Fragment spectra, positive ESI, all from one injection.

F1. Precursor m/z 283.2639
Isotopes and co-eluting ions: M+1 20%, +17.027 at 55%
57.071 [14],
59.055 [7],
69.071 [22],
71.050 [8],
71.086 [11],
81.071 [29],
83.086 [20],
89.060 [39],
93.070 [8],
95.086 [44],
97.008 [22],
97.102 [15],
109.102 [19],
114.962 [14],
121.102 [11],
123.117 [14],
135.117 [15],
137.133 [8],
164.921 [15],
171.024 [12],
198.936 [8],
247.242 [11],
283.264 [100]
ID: Ion C18H35O2+, likely [M+H]+ of C18H34O2; structure open. tR 34.1 min. Energy setting: 27.5.
Annotated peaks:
- 283.264: C18H35O2+ precursor
- 247.242: C18H31+ (2 H2O lost)
- 137.133: C10H17+
- 135.117: C10H15+
- 123.117: C9H15+
- 121.102: C9H13+
- 109.102: C8H13+
- 97.102: C7H13+
- 95.086: C7H11+
- 93.070: C7H9+
- 83.086: C6H11+
- 81.071: C6H9+
- 71.086: C5H11+
- 71.050: C4H7O+
- 69.071: C5H9+
- 57.071: C4H9+

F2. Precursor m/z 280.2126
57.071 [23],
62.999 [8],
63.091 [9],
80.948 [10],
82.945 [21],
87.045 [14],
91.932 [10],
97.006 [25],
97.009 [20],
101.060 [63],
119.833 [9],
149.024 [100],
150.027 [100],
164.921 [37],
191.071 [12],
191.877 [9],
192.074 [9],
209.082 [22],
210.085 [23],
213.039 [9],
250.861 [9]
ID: Ion formula probably C13H30NO5+. The spectrum may be mixed. tR 34.1 min. Energy setting: 27.5.

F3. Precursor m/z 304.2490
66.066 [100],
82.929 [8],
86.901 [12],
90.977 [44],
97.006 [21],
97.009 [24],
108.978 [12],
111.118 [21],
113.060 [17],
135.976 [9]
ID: By mass alone: 111.118 C8H15+. The spectrum may be mixed. tR 34.1 min. Energy setting: 27.5.

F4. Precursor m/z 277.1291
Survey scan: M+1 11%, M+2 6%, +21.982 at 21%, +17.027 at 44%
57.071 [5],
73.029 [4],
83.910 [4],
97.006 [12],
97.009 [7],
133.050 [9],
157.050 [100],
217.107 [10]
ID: Likely Triethyl citrate, CCOC(=O)CC(O)(CC(=O)OCC)C(=O)OCC (C12H20O7, [M+H]+). Likely class: Carboxylic acids and derivatives. tR 34.1 min. Energy setting: 27.5.
Annotated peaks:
- 217.107: C10H17O5+ (C2H4O2 lost)
- 157.050: C7H9O4+
- 133.050: C5H9O4+
- 73.029: C3H5O2+
- 57.071: C4H9+
Ranked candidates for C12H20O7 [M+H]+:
- Triethyl citrate, CCOC(=O)CC(O)(CC(=O)OCC)C(=O)OCC 84%
- something else 16%

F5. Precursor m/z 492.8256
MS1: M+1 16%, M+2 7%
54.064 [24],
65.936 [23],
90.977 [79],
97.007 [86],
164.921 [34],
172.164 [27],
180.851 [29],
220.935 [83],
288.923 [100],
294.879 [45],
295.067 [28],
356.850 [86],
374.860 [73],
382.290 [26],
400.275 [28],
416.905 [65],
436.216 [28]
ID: Likely inorganic or metal-containing ion. tR 34.1 min. Energy setting: 27.5.

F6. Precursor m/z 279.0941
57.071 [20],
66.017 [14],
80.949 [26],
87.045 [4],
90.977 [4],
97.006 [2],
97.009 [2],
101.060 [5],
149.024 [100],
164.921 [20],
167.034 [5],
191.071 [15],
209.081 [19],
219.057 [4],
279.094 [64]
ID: Ion formula probably C18H16OP+. Much of the strong signal is not assigned to this ion. The spectrum may be mixed. tR 34.1 min. Energy setting: 27.5.

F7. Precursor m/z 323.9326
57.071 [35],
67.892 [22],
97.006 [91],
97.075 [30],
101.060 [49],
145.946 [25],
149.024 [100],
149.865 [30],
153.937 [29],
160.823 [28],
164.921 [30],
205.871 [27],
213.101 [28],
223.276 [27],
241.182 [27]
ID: By mass alone: 101.060 C5H9O2+. The spectrum may be mixed. tR 34.1 min. Energy setting: 27.5.

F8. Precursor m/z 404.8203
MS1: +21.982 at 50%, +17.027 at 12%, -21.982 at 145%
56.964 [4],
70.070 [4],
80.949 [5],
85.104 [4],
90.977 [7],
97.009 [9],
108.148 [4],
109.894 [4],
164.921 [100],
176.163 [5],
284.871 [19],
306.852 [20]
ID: Likely inorganic or metal-containing ion. tR 34.1 min. Energy setting: 27.5.

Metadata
Organism: Homo sapiens
Instrument: Thermo Q Exactive Orbitrap
Treatment: adipogenic differentiation cocktail
Time: day 6
Strain: TERT-hWA
Method: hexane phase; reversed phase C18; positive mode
Extract: hexane phase
Material: Adipocyte spheroids
Data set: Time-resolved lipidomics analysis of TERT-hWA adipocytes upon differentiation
